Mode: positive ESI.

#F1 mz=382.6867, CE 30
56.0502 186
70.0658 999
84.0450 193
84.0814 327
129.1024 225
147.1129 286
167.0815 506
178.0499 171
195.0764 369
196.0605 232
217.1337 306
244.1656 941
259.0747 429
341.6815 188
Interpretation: Fragments with one fitting formula: 167.0815 C8H11N2O2+, 147.1129 C6H15N2O2+, 129.1024 C6H13N2O+.

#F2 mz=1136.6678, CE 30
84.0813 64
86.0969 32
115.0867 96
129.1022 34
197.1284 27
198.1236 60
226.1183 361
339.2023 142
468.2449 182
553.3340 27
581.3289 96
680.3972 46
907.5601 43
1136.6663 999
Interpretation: Fragments with one fitting formula: 129.1022 C6H13N2O+, 115.0867 C5H11N2O+, 86.0969 C5H12N+, 84.0813 C5H10N+. Possible markers: 84.0813 (lysine or pipecolate immonium).

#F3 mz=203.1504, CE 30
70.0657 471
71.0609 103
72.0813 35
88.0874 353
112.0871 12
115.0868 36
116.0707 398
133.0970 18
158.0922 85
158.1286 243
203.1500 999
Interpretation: Tentatively Symmetric dimethylarginine, CN=C(NC)NCCCC(N)C(=O)O (C8H18N4O2, [M+H]+). Likely class: Carboxylic acids and derivatives.
Assigned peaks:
- 203.1500: C8H19N4O2+ precursor
- 158.1286: C7H16N3O+ loss of CH3NO
- 158.0922: C6H12N3O2+ loss of C2H7N
- 116.0707: C5H10NO2+ loss of C3H9N3
- 115.0868: C5H11N2O+ loss of C3H8N2O
- 88.0874: C3H10N3+
- 72.0813: C4H10N+
- 71.0609: C3H7N2+
- 70.0657: C4H8N+
Ranked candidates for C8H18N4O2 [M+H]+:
- Symmetric dimethylarginine, CN=C(NC)NCCCC(N)C(=O)O: 0.53
- N,N-dimethylarginine, [H]N=C(NCCCC(N)C(=O)O)N(C)C: 0.12
- not listed: 0.35

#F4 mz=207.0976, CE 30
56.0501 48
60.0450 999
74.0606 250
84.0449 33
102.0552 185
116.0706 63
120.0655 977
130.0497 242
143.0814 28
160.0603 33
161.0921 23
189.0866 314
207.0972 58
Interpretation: [M+H]+ of C7H14N2O5; probably Serinylthreonine, CC(O)C(NC(=O)C(N)CO)C(=O)O or a near isomer. Likely class: Carboxylic acids and derivatives.
Assigned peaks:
- 207.0972: C7H15N2O5+ precursor
- 189.0866: C7H13N2O4+ loss of H2O
- 130.0497: C5H8NO3+ loss of C2H7NO2
- 120.0655: C4H10NO3+ loss of C3H5NO2
- 116.0706: C5H10NO2+ loss of C2H5NO3
- 102.0552: C4H8NO2+
- 74.0606: C3H8NO+
- 60.0450: C2H6NO+
- 56.0501: C3H6N+
Ranked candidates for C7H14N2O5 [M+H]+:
- Serinylthreonine, CC(O)C(NC(=O)C(N)CO)C(=O)O: 0.71
- not listed: 0.29

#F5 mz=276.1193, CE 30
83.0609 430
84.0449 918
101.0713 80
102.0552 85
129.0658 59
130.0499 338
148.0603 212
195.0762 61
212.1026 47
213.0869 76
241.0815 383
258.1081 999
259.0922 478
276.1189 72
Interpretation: [M+H]+ of C10H17N3O6; a weak lead is Gln-Glu, NC(=O)CCC(N)C(=O)NC(CCC(=O)O)C(=O)O or something close to it. Likely class: Carboxylic acids and derivatives.
Assigned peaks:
- 276.1189: C10H18N3O6+ precursor
- 259.0922: C10H15N2O6+ loss of NH3
- 258.1081: C10H16N3O5+ loss of H2O
- 241.0815: C10H13N2O5+ loss of H2O + NH3
- 213.0869: C9H13N2O4+ loss of CH5NO2
- 212.1026: C9H14N3O3+ loss of CH2O2 + H2O
- 195.0762: C9H11N2O3+ loss of CH7NO3
- 148.0603: C5H10NO4+
- 130.0499: C5H8NO3+
- 129.0658: C5H9N2O2+
- 102.0552: C4H8NO2+
- 101.0713: C4H9N2O+
- 84.0449: C4H6NO+
- 83.0609: C4H7N2+
Ranked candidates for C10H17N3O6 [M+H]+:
- Gln-Glu, NC(=O)CCC(N)C(=O)NC(CCC(=O)O)C(=O)O: 0.54
- not listed: 0.46

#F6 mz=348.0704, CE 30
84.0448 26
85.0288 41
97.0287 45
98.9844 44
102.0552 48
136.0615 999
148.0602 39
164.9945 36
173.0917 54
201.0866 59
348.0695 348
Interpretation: [M+H]+ of C10H14N5O7P, probably adenosine 5'-monophosphate, Nc1ncnc2c1ncn2C1OC(COP(=O)(O)O)C(O)C1O.
Assigned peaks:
- 348.0695: C10H15N5O7P+ precursor
- 201.0866: C8H13N2O4+
- 173.0917: C7H13N2O3+
- 102.0552: C4H8NO2+
- 98.9844: H4O4P+
- 97.0287: C5H5O2+
- 85.0288: C4H5O2+
Ranked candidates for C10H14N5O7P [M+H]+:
- adenosine 5'-monophosphate, Nc1ncnc2c1ncn2C1OC(COP(=O)(O)O)C(O)C1O: 0.76
- 2'-Adenylic acid, Nc1ncnc2c1ncn2C1OC(CO)C(O)C1OP(=O)(O)O: 0.05
- 3'-AMP, Nc1ncnc2c1ncn2C1OC(CO)C(OP(=O)(O)O)C1O: 0.04
- 7-(5-O-phosphono-ribofuranosyl)-7H-purin-2-amine, N=c1nc2ncn(C3OC(COP(=O)(O)O)C(O)C3O)c2c[nH]1: 0.03
- not listed: 0.12

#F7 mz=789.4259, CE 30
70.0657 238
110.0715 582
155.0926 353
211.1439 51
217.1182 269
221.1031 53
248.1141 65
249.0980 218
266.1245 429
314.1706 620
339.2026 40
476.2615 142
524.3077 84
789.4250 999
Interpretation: Best ion formula, uncertain: C36H57N10O10+.
Assigned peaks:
- 789.4250: C36H57N10O10+ precursor
- 524.3077: C25H42N5O7+
- 314.1706: C14H24N3O5+
- 248.1141: C11H14N5O2+
- 217.1182: C9H17N2O4+
- 211.1439: C11H19N2O2+
- 155.0926: C6H11N4O+
- 110.0715: C5H8N3+
- 70.0657: C4H8N+
Ranked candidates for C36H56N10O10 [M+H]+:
- CC(C)CC(NC(=O)C1CCCN1C(=O)C(CCC(N)=O)NC(=O)C(N)Cc1cnc[nH]1)C(=O)N1CCCC1C(=O)N1CCCC1C(=O)NC(C(=O)O)C(C)O (in silico): 0.08
- CCC(C)C(NC(=O)C1CCCN1C(=O)C(CCC(N)=O)NC(=O)C(N)Cc1cnc[nH]1)C(=O)N1CCCC1C(=O)N1CCCC1C(=O)NC(C(=O)O)C(C)O (in silico): 0.03
- not listed: 0.89

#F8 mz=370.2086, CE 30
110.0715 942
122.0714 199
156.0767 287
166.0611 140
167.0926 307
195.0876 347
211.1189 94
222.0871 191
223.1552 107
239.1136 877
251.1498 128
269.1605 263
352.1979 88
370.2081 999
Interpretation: [M+H]+ of C16H27N5O5; a weak lead is CCC(C)C(NC(=O)C(Cc1cnc[nH]1)NC(=O)C(N)C(C)O)C(=O)O or something close to it. Likely class: Polypeptides.
Assigned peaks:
- 370.2081: C16H28N5O5+ precursor
- 352.1979: C16H26N5O4+ loss of H2O
- 269.1605: C12H21N4O3+
- 251.1498: C12H19N4O2+
- 239.1136: C10H15N4O3+
- 223.1552: C11H19N4O+
- 222.0871: C10H12N3O3+
- 211.1189: C9H15N4O2+
- 195.0876: C8H11N4O2+
- 167.0926: C7H11N4O+
- 166.0611: C7H8N3O2+
- 156.0767: C6H10N3O2+
- 122.0714: C6H8N3+
- 110.0715: C5H8N3+

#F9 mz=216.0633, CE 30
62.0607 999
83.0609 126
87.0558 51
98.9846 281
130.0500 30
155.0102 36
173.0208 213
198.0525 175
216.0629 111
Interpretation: [M+H]+ of C5H14NO6P, probably glycerol-3-phosphoethanolamine, NCCOP(=O)(O)OCC(O)CO. Likely class: Glycerophospholipids.
Assigned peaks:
- 216.0629: C5H15NO6P+ precursor
- 198.0525: C5H13NO5P+ loss of H2O
- 173.0208: C3H10O6P+ loss of C2H5N
- 98.9846: H4O4P+
- 62.0607: C2H8NO+
Ranked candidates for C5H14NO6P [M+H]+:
- glycerol-3-phosphoethanolamine, NCCOP(=O)(O)OCC(O)CO: 0.86
- not listed: 0.14

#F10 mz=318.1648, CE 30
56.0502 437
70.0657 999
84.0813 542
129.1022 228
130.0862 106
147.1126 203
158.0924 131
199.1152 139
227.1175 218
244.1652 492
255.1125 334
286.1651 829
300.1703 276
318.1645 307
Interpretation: Precursor loses C2H2O3 to 244.1652. Fragments with one fitting formula: 158.0924 C6H12N3O2+, 147.1126 C6H15N2O2+, 130.0862 C6H12NO2+, 129.1022 C6H13N2O+, 84.0813 C5H10N+. Possible markers: 84.0813 (lysine or pipecolate immonium).

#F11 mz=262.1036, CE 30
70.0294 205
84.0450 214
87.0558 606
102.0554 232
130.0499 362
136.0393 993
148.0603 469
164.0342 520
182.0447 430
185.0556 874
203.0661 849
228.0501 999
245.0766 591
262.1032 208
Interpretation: Composition C9H16N3O6+; not identified further. Likely class: Carboxylic acids and derivatives.
Assigned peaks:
- 262.1032: C9H16N3O6+ precursor
- 245.0766: C9H13N2O6+ loss of NH3
- 203.0661: C7H11N2O5+ loss of C2H5NO
- 185.0556: C7H9N2O4+ loss of C2H7NO2
- 182.0447: C8H8NO4+ loss of CH8N2O2
- 164.0342: C8H6NO3+ loss of CH10N2O3
- 148.0603: C5H10NO4+
- 136.0393: C7H6NO2+
- 130.0499: C5H8NO3+
- 102.0554: C4H8NO2+
- 87.0558: C3H7N2O+
- 84.0450: C4H6NO+
- 70.0294: C3H4NO+

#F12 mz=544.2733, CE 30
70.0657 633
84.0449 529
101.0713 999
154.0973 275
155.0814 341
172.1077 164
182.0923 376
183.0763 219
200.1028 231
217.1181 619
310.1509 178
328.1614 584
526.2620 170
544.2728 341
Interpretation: Precursor loses H2O to 526.2620. Fragments with one fitting formula: 172.1077 C7H14N3O2+, 155.0814 C7H11N2O2+, 154.0973 C7H12N3O+, 101.0713 C4H9N2O+, 84.0449 C4H6NO+. Possible markers: 84.0449 (glutamate or glutamine fragment).

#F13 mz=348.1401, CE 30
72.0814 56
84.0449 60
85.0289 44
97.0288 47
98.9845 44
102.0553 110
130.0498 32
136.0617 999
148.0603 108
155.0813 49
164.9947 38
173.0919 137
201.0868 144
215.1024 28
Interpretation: Fragments with one fitting formula: 173.0919 C7H13N2O3+, 148.0603 C5H10NO4+, 136.0617 C5H6N5+, 102.0553 C4H8NO2+, 84.0449 C4H6NO+. Possible markers: 136.0617 (protonated adenine).

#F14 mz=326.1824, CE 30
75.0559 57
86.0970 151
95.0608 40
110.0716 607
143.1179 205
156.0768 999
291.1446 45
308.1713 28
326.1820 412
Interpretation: [M+H]+ of C14H23N5O4; a weak lead is CCC(C)C(NC(=O)CN)C(=O)NC(Cc1cnc[nH]1)C(=O)O or something close to it. Likely class: Polypeptides.
Assigned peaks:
- 326.1820: C14H24N5O4+ precursor
- 291.1446: C14H19N4O3+ loss of H2O + NH3
- 156.0768: C6H10N3O2+
- 143.1179: C7H15N2O+
- 110.0716: C5H8N3+
- 86.0970: C5H12N+
- 75.0559: C2H7N2O+
Ranked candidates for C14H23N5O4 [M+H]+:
- CCC(C)C(NC(=O)CN)C(=O)NC(Cc1cnc[nH]1)C(=O)O: 0.38
- CC(C)CC(NC(=O)CN)C(=O)NC(Cc1cnc[nH]1)C(=O)O: 0.05
- not listed: 0.57

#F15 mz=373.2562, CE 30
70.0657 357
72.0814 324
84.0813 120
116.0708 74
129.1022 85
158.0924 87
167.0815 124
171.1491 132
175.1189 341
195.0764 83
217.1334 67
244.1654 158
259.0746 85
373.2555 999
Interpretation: [M+H]+ of C16H32N6O4; a weak lead is Val-Val-Arg, CC(C)C(N)C(=O)NC(C(=O)NC(CCCN=C(N)N)C(=O)O)C(C)C or something close to it. Likely class: Polypeptides.
Assigned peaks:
- 373.2555: C16H33N6O4+ precursor
- 244.1654: C11H22N3O3+
- 217.1334: C13H17N2O+
- 195.0764: C9H11N2O3+
- 175.1189: C6H15N4O2+
- 171.1491: C9H19N2O+
- 167.0815: C8H11N2O2+
- 158.0924: C6H12N3O2+
- 129.1022: C6H13N2O+
- 116.0708: C5H10NO2+
- 84.0813: C5H10N+
- 72.0814: C4H10N+
- 70.0657: C4H8N+
Ranked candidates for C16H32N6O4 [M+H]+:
- Val-Val-Arg, CC(C)C(N)C(=O)NC(C(=O)NC(CCCN=C(N)N)C(=O)O)C(C)C: 0.52
- not listed: 0.48
